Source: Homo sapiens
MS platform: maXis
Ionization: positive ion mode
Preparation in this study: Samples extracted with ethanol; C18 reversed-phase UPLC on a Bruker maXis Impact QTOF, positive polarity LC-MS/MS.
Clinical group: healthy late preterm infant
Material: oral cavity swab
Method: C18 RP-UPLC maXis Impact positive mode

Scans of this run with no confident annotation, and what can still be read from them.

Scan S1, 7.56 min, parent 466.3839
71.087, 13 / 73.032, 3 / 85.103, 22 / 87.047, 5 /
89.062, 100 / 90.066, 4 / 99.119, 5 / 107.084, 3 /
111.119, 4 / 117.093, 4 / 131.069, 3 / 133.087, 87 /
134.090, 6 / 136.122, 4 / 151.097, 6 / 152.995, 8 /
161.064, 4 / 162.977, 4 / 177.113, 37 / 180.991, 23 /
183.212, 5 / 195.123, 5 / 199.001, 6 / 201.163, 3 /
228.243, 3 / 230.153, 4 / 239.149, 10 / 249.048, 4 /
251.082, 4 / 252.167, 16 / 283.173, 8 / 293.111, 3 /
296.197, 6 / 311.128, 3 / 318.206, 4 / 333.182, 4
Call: By mass alone: 99.119 C7H15+, 89.062 C4H9O2+, 71.087 C5H11+. Possible markers: 89.062 (polyethylene glycol unit). No formula scored well. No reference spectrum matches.

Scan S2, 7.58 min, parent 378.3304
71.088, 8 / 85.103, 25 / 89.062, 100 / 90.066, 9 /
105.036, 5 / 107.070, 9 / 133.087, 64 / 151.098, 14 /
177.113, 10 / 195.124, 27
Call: By mass alone: 107.070 C4H11O3+, 89.062 C4H9O2+, 85.103 C6H13+. Possible markers: 89.062 (polyethylene glycol unit). No formula scored well. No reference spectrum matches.

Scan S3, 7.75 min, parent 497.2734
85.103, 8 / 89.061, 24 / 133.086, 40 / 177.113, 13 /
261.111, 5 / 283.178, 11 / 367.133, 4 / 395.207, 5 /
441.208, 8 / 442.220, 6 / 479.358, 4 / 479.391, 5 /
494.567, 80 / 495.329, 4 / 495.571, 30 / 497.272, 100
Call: Tentative composition C24H42NaO9+. A better scan would help confirm this.

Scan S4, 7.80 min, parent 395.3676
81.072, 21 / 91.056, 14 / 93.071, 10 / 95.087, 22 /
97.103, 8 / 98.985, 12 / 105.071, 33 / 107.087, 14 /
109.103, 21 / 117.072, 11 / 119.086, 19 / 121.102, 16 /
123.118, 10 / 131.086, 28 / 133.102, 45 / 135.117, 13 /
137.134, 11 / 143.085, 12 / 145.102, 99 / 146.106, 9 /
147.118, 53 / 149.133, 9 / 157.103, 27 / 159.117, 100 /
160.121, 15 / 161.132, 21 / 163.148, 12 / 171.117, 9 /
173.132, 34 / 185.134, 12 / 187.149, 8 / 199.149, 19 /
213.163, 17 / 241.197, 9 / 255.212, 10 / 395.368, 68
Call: C29H47+; most likely C29H50O2 as [M+H-2H2O]+. No structure assigned. Likely class: Steroids and steroid derivatives. Confidence 0.90.
Peak assignments: 395.368 C29H47+ (precursor) | 255.212 C19H27+ | 241.197 C18H25+ | 213.163 C16H21+ | 199.149 C15H19+ | 187.149 C14H19+ | 185.134 C14H17+ | 173.132 C13H17+ | 171.117 C13H15+ | 163.148 C12H19+ | 161.132 C12H17+ | 159.117 C12H15+ | 157.103 C12H13+ | 149.133 C11H17+ | 147.118 C11H15+ | 145.102 C11H13+ | 143.085 C11H11+ | 137.134 C10H17+ | 135.117 C10H15+ | 133.102 C10H13+ | 131.086 C10H11+ | 123.118 C9H15+ | 121.102 C9H13+ | 119.086 C9H11+ | 109.103 C8H13+ | 107.087 C8H11+ | 105.071 C8H9+ | 97.103 C7H13+ | 95.087 C7H11+ | 93.071 C7H9+ | 91.056 C7H7+ | 81.072 C6H9+

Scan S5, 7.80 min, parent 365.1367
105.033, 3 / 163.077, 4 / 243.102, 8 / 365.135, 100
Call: C20H22NaO5+; most likely C20H22O5 as [M+Na]+. No structure assigned. A better scan would help confirm this. Confidence 0.84.
Possible structures for C20H22O5 [M+Na]+ (probability): Di(propylene glycol) dibenzoate, CC(COCC(C)OC(=O)c1ccccc1)OC(=O)c1ccccc1: 0.23 | 2-(2-benzoyloxypropoxy)propyl benzoate, CC(COC(=O)c1ccccc1)OCC(C)OC(=O)c1ccccc1: 0.16 | 3-(3-benzoyloxypropoxy)propyl benzoate, O=C(OCCCOCCCOC(=O)c1ccccc1)c1ccccc1: 0.12 | 2-(1-benzoyloxypropan-2-yloxy)propyl benzoate, CC(COC(=O)c1ccccc1)OC(C)COC(=O)c1ccccc1: 0.05 | other: 0.44
Peak assignments: 365.135 C20H22NaO5+ (precursor) | 163.077 C10H11O2+ | 105.033 C7H5O+

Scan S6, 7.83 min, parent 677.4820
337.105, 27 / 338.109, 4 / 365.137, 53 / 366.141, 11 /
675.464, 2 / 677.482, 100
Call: Tentative composition C34H70NaO11+. This ion alone may not settle the call.

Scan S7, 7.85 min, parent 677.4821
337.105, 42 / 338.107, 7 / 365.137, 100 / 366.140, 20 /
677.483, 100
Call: Tentative composition C34H70NaO11+. This ion alone may not settle the call.

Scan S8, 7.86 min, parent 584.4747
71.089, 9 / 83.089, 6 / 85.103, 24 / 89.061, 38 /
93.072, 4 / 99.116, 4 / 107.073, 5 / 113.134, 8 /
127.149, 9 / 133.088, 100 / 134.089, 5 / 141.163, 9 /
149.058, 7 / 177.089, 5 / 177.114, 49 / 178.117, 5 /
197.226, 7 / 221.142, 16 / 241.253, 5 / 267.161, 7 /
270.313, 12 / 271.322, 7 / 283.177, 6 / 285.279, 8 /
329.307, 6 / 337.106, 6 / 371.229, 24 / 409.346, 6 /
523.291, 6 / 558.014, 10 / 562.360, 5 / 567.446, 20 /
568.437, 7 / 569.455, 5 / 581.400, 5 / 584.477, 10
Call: [M+NH4]+ of C30H62O9; a weak lead is CCCCCCCCCCCCCCOCCOCCOCCOCCOCCOCCOCCOCCO or something close to it. Confidence 0.58.
Possible structures for C30H62O9 [M+NH4]+ (probability): CCCCCCCCCCCCCCOCCOCCOCCOCCOCCOCCOCCOCCO: 0.58 | other: 0.42
Peak assignments: 584.477 C30H66NO9+ (precursor) | 567.446 C30H63O9+ loss of NH3 | 371.229 C16H35O9+ | 285.279 C18H37O2+ | 283.177 C12H27O7+ | 267.161 C15H23O4+ | 241.253 C16H33O+ | 197.226 C14H29+ | 177.114 C8H17O4+ | 141.163 C10H21+ | 133.088 C6H13O3+ | 127.149 C9H19+ | 113.134 C8H17+ | 99.116 C7H15+ | 93.072 C7H9+ | 89.061 C4H9O2+ | 85.103 C6H13+

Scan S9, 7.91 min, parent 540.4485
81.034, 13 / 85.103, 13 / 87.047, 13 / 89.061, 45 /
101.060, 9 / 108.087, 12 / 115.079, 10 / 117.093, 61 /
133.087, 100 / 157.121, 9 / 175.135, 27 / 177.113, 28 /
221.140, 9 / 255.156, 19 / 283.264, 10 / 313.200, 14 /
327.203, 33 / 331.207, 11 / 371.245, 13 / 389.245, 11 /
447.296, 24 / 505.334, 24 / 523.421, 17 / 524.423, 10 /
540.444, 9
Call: [M+NH4]+ of C28H58O8; a weak lead is CCCCCCCCCCCCCCOCCOCCOCCOCCOCCOCCOCCO or something close to it. Confidence 0.56.
Possible structures for C28H58O8 [M+NH4]+ (probability): CCCCCCCCCCCCCCOCCOCCOCCOCCOCCOCCOCCO: 0.56 | other: 0.44
Peak assignments: 540.444 C28H62NO8+ (precursor) | 524.423 C27H58NO8+ loss of CH4 | 523.421 C28H59O8+ loss of NH3 | 327.203 C14H31O8+ | 283.264 C18H35O2+ | 175.135 C9H19O3+ | 157.121 C9H17O2+ | 117.093 C6H13O2+ | 101.060 C5H9O2+ | 85.103 C6H13+ | 81.034 C5H5O+

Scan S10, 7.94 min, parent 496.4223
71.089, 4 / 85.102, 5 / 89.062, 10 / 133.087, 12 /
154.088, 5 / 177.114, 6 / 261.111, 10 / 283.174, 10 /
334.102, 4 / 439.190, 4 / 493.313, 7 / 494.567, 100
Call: C26H58NO7+; most likely C26H54O7 as [M+NH4]+. No structure assigned. Some main peaks are unassigned, so the spectrum may be mixed.

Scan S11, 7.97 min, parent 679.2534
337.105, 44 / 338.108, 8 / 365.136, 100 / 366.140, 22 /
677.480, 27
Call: Ranked ion formulas (unconfirmed): C40H39O10+, score 0.13. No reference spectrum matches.

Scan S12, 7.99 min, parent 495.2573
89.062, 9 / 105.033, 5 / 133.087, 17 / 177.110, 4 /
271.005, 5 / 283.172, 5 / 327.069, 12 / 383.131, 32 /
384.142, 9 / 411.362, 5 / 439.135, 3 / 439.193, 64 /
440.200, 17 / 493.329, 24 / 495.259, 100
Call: Losses from the precursor: C4H8 to 439.193. By mass alone: 89.062 C4H9O2+. No formula scored well. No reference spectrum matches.

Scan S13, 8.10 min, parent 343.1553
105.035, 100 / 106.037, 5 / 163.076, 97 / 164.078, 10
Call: [M+H]+ of C20H22O5; best candidate, uncertain: Di(propylene glycol) dibenzoate, CC(COCC(C)OC(=O)c1ccccc1)OC(=O)c1ccccc1. Confidence 0.61.
Possible structures for C20H22O5 [M+H]+ (probability): Di(propylene glycol) dibenzoate, CC(COCC(C)OC(=O)c1ccccc1)OC(=O)c1ccccc1: 0.61 | 2-(2-benzoyloxypropoxy)propyl benzoate, CC(COC(=O)c1ccccc1)OCC(C)OC(=O)c1ccccc1: 0.11 | 3-(3-benzoyloxypropoxy)propyl benzoate, O=C(OCCCOCCCOC(=O)c1ccccc1)c1ccccc1: 0.10 | 2-(1-benzoyloxypropan-2-yloxy)propyl benzoate, CC(COC(=O)c1ccccc1)OC(C)COC(=O)c1ccccc1: 0.09 | other: 0.09
Peak assignments: 163.076 C10H11O2+ | 105.035 C7H5O+

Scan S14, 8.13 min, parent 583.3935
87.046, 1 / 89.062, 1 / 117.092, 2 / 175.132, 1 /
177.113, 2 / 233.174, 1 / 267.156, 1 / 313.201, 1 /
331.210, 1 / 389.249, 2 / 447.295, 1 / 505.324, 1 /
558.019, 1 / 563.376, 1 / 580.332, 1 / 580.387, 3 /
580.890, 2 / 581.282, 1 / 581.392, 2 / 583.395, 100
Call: By mass alone: 89.062 C4H9O2+, 87.046 C4H7O2+. Possible markers: 89.062 (polyethylene glycol unit). No formula scored well. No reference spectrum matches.

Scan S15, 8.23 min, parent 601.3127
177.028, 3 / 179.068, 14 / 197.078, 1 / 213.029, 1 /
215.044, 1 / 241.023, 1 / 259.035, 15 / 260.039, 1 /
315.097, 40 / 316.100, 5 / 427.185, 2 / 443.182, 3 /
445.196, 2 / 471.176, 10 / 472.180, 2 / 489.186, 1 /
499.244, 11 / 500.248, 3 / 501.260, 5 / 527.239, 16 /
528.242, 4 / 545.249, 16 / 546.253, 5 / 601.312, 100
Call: C28H51NaO10P+; most likely C28H51O10P as [M+Na]+. No structure assigned. A better scan would help confirm this. Confidence 0.79.
Peak assignments: 601.312 C28H51NaO10P+ (precursor) | 545.249 C24H43NaO10P+ loss of C4H8 | 527.239 C24H41NaO9P+ loss of C4H10O | 471.176 C20H33NaO9P+ | 443.182 C19H33NaO8P+ | 179.068 C8H12NaO3+ | 177.028 C4H11NaO4P+

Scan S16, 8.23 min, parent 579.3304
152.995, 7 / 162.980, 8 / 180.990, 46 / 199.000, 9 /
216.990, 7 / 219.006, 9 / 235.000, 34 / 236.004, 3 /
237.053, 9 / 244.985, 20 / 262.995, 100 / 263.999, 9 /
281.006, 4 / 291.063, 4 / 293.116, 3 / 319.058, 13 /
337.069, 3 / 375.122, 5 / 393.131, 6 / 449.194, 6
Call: C28H52O10P+; most likely C28H51O10P as [M+H]+. No structure assigned. A better scan would help confirm this. Confidence 0.78.
Possible structures for C28H51O10P [M+H]+ (probability): CCCCOC(=O)CC(C(=O)OCCCC)P(=O)(OCCCC)C(CC(=O)OCCCC)C(=O)OCCCC (in silico): 0.13 | other: 0.87
Peak assignments: 449.194 C20H34O9P+ | 393.131 C16H26O9P+ | 244.985 C8H6O7P+ | 235.000 C7H8O7P+ | 219.006 C7H8O6P+ | 216.990 C7H6O6P+ | 199.000 C4H8O7P+ | 180.990 C4H6O6P+ | 162.980 C4H4O5P+ | 152.995 C3H6O5P+
